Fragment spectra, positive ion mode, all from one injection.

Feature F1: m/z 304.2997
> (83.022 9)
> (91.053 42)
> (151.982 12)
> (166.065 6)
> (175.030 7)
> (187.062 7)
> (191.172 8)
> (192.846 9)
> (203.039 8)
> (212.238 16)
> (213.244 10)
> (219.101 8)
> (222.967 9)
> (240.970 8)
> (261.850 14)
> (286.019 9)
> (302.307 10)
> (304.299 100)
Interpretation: Ion formula C21H38N+; adduct and structure open. RT = 7.6 min

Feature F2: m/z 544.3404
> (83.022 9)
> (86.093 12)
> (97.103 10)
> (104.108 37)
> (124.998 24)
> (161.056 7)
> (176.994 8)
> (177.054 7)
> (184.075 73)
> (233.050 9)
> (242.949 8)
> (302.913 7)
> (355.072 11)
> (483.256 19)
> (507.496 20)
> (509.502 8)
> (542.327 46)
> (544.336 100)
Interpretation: Tentatively the lipid LPC 20:4 (C28H50NO7P, [M+H]+). RT = 7.6 min

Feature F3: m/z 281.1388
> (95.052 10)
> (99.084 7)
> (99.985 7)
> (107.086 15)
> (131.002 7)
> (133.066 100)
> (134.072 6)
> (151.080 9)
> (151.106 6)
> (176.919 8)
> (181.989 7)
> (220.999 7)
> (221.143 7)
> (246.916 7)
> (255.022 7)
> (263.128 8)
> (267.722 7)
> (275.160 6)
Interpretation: Tentative composition C15H21O5+. This scan alone may not settle the call. RT = 7.3 min

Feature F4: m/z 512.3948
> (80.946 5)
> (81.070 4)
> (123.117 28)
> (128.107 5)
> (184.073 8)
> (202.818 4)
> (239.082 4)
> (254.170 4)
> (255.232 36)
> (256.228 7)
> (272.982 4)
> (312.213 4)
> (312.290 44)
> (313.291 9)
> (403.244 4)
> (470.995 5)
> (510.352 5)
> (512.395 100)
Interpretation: Tentative composition C29H54NO6+. Confidence 0.63. RT = 8.2 min.
Peak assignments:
  81.070 C6H9+
  123.117 C9H15+
  128.107 C7H14NO+
  184.073 C9H12O4+•
  255.232 C16H31O2+
  256.228 C15H30NO2+
  312.290 C19H38NO2+
  512.395 C29H54NO6+ precursor

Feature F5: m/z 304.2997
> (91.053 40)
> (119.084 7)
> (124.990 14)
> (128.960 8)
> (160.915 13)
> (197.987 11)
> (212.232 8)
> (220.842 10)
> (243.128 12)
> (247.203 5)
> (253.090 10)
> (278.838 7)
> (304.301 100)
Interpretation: Ion formula C21H38N+; adduct and structure open. RT = 7.6 min

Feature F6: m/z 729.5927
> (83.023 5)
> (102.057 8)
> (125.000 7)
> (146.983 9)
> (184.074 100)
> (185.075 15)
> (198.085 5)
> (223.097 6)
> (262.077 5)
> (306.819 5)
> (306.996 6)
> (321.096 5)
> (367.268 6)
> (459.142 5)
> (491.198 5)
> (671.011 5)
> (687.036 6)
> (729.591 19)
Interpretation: Likely the lipid SM 36:2;O2 (C41H81N2O6P, [M+H]+). Confidence 0.82. RT = 7.9 min.
Peak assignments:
  125.000 C2H6O4P+
  146.983 C4H4O4P+
  184.074 C5H15NO4P+
  729.591 C41H82N2O6P+ precursor

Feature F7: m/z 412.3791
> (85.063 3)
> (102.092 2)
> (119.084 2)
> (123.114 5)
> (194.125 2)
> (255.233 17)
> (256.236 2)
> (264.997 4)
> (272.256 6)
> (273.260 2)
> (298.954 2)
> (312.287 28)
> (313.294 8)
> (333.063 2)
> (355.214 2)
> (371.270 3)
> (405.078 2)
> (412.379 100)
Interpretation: Tentative composition C25H50NO3+. RT = 7.9 min

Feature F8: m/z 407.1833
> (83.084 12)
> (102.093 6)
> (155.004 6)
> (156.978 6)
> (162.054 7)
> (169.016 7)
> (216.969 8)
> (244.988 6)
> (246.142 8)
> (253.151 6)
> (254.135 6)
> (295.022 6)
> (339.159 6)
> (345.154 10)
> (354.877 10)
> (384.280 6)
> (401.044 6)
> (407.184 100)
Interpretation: Tentative composition C25H27O5+. May be an in-source fragment. RT = 7.9 min

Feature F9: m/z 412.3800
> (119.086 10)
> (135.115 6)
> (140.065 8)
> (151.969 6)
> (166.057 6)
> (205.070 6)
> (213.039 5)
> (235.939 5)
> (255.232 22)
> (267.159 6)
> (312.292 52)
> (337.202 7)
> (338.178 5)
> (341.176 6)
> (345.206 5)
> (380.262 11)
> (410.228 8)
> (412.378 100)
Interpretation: Ion formula C25H50NO3+; adduct and structure open. This scan alone may not settle the call. RT = 7.8 min

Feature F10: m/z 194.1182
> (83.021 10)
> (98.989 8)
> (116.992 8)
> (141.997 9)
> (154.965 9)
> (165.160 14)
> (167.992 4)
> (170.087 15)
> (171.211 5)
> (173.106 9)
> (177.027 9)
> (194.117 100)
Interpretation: Tentative composition C11H16NO2+. This scan alone may not settle the call. RT = 7.4 min

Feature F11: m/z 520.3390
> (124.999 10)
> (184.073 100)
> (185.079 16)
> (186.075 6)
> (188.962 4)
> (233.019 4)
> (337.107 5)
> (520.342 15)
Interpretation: C26H51NO7P+; most likely C26H50NO7P as [M+H]+. No structure assigned. Likely class: Glycerophospholipids. This scan alone may not settle the call. Confidence 0.92. RT = 7.4 min.
Peak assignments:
  184.073 C5H15NO4P+
  520.342 C26H51NO7P+ precursor

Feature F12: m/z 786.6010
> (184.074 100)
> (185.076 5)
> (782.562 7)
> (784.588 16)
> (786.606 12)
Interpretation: Ion formula C44H85NO8P+; adduct and structure open. Likely class: Glycerophospholipids. This scan alone may not settle the call. Confidence 0.98. RT = 8.0 min.
Peak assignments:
  184.074 C5H15NO4P+
  786.606 C44H85NO8P+ precursor

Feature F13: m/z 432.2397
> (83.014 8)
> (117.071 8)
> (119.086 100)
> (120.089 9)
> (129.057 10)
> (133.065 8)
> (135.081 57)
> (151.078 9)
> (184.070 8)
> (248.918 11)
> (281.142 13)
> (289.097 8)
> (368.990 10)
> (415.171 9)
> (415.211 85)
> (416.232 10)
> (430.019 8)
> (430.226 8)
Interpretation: Tentative composition C25H30N5O2+. Confidence 0.52. RT = 6.9 min.
Peak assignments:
  119.086 C9H11+
  129.057 C9H7N+•
  133.065 C9H9O+
  135.081 C9H11O+
  281.142 C18H19NO2+•
  289.097 C18H13N2O2+ (loss of C7H17N3)
  415.211 C25H27N4O2+ (loss of NH3)

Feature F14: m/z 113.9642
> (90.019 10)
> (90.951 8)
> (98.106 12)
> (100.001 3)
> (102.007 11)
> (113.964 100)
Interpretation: Probably not a sample metabolite as such: iron adduct ion, FeC2H4NO+. This scan alone may not settle the call. Confidence 0.93. RT = 7.3 min

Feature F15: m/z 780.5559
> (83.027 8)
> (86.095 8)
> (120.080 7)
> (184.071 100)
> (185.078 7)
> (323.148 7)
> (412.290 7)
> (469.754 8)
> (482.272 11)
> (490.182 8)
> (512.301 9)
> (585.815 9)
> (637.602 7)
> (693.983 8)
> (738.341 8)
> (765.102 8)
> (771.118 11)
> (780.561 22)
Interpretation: Tentative composition C44H79NO8P+. RT = 7.1 min

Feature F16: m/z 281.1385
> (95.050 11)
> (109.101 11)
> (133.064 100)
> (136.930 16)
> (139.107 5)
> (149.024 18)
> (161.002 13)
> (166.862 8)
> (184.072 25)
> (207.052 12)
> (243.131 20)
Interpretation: Tentative composition C15H21O5+. RT = 7.6 min

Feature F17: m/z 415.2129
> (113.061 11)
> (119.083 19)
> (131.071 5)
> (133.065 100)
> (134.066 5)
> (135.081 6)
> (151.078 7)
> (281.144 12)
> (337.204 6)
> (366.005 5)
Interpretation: Tentative composition C24H31O6+. This scan alone may not settle the call. Confidence 0.80. RT = 7.3 min.
Peak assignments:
  113.061 C6H9O2+
  131.071 C6H11O3+
  133.065 C9H9O+
  135.081 C9H11O+

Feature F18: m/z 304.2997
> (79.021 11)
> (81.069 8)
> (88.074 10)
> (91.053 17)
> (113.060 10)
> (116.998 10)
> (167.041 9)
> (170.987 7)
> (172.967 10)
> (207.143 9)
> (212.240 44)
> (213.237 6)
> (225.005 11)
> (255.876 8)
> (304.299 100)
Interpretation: Ion formula C21H38N+; adduct and structure open. Some main peaks are unassigned, so the spectrum may be mixed. RT = 7.6 min

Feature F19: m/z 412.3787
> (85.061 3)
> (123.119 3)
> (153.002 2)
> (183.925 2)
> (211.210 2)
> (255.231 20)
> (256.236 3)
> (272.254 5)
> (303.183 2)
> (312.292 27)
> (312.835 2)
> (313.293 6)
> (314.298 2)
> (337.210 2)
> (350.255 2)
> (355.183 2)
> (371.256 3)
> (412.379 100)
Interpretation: Tentative composition C25H50NO3+. RT = 7.9 min

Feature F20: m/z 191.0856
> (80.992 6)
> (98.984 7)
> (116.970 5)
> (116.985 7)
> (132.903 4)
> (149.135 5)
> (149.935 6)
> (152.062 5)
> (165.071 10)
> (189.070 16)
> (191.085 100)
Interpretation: Tentative composition C15H11+. RT = 7.7 min

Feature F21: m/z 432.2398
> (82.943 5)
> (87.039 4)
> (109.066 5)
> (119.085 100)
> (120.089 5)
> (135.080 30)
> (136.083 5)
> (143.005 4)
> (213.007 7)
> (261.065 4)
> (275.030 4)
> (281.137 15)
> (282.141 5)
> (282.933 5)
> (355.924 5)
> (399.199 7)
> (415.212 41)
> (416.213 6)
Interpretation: Tentative composition C25H30N5O2+. Confidence 0.61. RT = 6.9 min.
Peak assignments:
  109.066 C7H9O+
  119.085 C9H11+
  135.080 C9H11O+
  261.065 C16H9N2O2+ (loss of C9H21N3)
  415.212 C25H27N4O2+ (loss of NH3)

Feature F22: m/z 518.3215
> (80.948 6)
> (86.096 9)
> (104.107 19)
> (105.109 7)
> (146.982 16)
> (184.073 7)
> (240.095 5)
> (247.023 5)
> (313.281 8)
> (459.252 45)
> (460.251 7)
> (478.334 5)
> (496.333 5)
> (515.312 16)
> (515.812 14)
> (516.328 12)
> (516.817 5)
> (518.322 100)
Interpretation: Ion formula C24H50NNaO7P+; adduct and structure open. RT = 7.8 min

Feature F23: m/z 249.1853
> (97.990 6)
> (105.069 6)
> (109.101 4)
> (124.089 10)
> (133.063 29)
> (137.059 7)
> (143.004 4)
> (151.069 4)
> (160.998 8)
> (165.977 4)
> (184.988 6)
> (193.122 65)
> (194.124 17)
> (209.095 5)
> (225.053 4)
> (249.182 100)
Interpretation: Mass differences fit C4H8 to 193.122. No formula scored well. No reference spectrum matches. RT = 7.9 min

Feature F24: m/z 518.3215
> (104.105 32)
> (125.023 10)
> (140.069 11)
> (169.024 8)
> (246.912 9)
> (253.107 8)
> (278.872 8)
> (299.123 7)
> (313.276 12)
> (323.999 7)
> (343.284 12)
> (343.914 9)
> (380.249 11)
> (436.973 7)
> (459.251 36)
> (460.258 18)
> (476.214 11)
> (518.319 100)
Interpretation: Ion formula C24H50NNaO7P+; adduct and structure open. RT = 7.9 min

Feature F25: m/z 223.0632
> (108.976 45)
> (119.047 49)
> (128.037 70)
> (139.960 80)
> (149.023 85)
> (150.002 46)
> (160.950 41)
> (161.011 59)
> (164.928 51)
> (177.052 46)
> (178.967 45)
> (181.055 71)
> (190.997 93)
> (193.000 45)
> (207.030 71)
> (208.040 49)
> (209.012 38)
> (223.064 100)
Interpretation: Probably not a sample metabolite as such: calcium adduct ion, CaC10H15O3+. This scan alone may not settle the call. Confidence 0.78. RT = 7.2 min

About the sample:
Acquired on: maXis 4G
Study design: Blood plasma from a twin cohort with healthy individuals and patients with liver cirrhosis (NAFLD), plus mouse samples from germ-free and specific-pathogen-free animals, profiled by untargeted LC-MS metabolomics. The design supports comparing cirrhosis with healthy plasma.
Run type: blank
Study: Nobel twin study blood plasma
